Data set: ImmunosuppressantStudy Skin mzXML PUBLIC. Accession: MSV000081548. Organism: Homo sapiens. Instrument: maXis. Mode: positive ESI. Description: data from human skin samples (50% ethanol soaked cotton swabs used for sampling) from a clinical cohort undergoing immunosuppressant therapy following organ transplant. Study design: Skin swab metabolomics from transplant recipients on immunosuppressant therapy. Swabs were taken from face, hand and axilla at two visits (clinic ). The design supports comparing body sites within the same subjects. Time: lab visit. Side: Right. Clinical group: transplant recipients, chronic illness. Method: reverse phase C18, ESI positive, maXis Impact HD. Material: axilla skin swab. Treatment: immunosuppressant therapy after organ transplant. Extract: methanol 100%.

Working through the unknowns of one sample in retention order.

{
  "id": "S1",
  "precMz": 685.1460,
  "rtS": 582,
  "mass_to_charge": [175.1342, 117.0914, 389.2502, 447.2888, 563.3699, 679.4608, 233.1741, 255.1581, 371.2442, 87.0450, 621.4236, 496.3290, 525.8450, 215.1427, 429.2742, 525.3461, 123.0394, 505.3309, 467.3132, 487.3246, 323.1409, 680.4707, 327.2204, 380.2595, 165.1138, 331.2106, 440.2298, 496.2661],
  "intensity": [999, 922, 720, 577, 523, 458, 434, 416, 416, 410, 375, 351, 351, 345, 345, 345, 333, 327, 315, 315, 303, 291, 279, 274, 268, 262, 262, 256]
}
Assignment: By mass alone: 117.0914 C6H13O2+, 87.0450 C4H7O2+.

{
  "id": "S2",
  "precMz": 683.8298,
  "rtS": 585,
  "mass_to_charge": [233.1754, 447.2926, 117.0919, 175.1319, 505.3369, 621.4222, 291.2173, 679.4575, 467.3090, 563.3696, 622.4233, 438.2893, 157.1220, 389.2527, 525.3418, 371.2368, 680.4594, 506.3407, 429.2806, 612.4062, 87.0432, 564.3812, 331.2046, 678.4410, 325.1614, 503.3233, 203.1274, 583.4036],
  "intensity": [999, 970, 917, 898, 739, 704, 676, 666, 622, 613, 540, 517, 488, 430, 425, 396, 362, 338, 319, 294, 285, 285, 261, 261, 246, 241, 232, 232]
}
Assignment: By mass alone: 117.0919 C6H13O2+, 87.0432 C4H7O2+.

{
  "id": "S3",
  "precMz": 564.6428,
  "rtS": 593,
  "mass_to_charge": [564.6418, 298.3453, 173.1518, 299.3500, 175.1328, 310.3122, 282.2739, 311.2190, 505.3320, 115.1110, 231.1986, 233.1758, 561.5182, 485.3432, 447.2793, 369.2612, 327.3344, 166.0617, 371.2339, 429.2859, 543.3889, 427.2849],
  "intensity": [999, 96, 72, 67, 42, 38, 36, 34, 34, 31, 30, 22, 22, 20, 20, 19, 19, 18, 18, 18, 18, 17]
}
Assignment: Tentative composition C39H82N+.
